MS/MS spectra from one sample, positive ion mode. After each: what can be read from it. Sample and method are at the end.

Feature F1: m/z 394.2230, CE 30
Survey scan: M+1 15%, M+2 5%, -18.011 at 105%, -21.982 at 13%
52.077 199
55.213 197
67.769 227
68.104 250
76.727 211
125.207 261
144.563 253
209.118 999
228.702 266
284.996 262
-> The ion is C21H32NO6+. A better scan would help confirm this. Much of the strong signal is not assigned to this ion. Eluted at 59 s.

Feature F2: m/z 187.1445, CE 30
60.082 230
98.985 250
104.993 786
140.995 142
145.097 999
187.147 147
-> The ion is C9H19N2O2+. This ion alone may not settle the call. The spectrum may be mixed. Eluted at 49 s.

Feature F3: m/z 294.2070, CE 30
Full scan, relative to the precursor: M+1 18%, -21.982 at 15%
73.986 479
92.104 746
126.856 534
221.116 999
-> Ion formula probably C17H28NO3+. A better scan would help confirm this. Eluted at 51 s.

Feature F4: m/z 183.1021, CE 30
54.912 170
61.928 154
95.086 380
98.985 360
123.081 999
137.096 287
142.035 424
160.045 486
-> Ion formula probably C10H15O3+. A better scan would help confirm this. The spectrum may be mixed. Eluted at 48 s.
Fragment ions: 137.096 C9H13O+ (CH2O2 lost); 123.081 C8H11O+ (C2H4O2 lost); 95.086 C7H11+ (C3H4O3 lost)
Candidates for C10H14O3 [M+H]+, with the chance of each: methyl 8-oxobicyclo[3.2.1]octane-3-carboxylate, COC(=O)C1CC2CCC(C1)C2=O, p=0.10; other, p=0.90

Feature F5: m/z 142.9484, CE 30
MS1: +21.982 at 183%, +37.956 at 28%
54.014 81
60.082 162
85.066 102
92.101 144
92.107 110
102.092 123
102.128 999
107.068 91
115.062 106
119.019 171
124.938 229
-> Mass differences fit H2O to 124.938. Formula: undetermined. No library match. Eluted at 53 s.

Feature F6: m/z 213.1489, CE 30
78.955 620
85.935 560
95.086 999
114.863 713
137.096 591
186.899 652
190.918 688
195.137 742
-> Ion formula probably C12H21O3+. The spectrum may be mixed. Eluted at 53 s.

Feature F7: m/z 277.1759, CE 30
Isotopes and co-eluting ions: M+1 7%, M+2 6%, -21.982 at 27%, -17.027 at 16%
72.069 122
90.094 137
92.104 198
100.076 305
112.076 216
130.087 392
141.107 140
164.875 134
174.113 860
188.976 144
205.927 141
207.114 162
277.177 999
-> Ion formula probably C12H25N2O5+. Eluted at 56 s.
Fragment ions: 277.177 C12H25N2O5+ (precursor); 207.114 C11H15N2O2+ (CH10O3 lost); 174.113 C8H16NO3+; 130.087 C6H12NO2+; 112.076 C6H10NO+; 100.076 C5H10NO+

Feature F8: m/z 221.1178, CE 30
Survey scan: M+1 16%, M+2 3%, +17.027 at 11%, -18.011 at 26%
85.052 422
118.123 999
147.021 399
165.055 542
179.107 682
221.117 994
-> Ion formula probably C13H17O3+. A better scan would help confirm this. Eluted at 54 s.

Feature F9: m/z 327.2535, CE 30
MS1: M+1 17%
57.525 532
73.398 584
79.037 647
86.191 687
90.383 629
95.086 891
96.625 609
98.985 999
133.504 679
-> Ion formula probably C19H35O4+. Much of the strong signal is not assigned to this ion. Eluted at 52 s.

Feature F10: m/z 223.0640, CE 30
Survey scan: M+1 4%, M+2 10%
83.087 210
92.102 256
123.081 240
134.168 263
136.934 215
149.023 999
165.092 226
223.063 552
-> Low-mass fragments fit 83.087 C6H11+. Formula: undetermined. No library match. Eluted at 54 s.

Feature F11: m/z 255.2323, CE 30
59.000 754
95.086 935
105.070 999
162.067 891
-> Ion formula probably C16H31O2+. The spectrum may be mixed. Eluted at 52 s.
Fragment ions: 105.070 C8H9+; 95.086 C7H11+
Candidates for C16H30O2 [M+H]+, with the chance of each: 12E-Tetradecenyl acetate, CC=CCCCCCCCCCCCOC(C)=O, p=0.28; 2-(1-butoxyethoxy)-1-methylidene-4-propan-2-ylcyclohexane, C=C1CCC(C(C)C)CC1OC(C)OCCCC, p=0.03; other, p=0.69

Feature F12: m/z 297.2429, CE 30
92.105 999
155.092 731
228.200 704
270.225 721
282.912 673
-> Ion formula probably C18H33O3+. Much of the strong signal is not assigned to this ion. The spectrum may be mixed. Eluted at 50 s.

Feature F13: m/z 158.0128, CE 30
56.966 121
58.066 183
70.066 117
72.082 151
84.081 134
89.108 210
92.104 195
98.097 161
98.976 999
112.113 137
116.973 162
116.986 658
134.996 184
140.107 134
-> Likely inorganic or metal-containing ion. A better scan would help confirm this. The spectrum may be mixed. Eluted at 53 s.

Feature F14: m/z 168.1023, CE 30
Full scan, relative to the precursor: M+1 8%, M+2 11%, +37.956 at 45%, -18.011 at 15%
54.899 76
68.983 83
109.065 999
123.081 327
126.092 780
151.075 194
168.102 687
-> Likely formula C9H13NO2 ([M+H]+, ion C9H14NO2+). Eluted at 59 s.
Fragment ions: 168.102 C9H14NO2+ (precursor); 126.092 C7H12NO+ (C2H2O lost); 123.081 C8H11O+ (CH3NO lost); 109.065 C7H9O+ (C2H5NO lost)
Candidates, with the chance of each: Azaspirodecanedione, O=C1CC2(CCCC2)CC(=O)N1 as [M+H]+, p=0.48; p-Tolyl acetate, CC(=O)Oc1ccc(C)cc1 as [M+NH4]+, p=0.12; o-Tolyl acetate, CC(=O)Oc1ccccc1C as [M+NH4]+, p=0.04; other, p=0.36

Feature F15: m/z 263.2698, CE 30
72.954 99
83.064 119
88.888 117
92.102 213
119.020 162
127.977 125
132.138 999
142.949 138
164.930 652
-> Ion formula probably C14H35N2O2+. A better scan would help confirm this. Much of the strong signal is not assigned to this ion. The spectrum may be mixed. Eluted at 58 s.

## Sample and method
Sample origin: Homo sapiens
Acquired on: Thermo Q Exactive Orbitrap
Extract: methanol
Material: melanoma cells
Method: positive ion mode, C18 reversed phase
Strain: A375
Run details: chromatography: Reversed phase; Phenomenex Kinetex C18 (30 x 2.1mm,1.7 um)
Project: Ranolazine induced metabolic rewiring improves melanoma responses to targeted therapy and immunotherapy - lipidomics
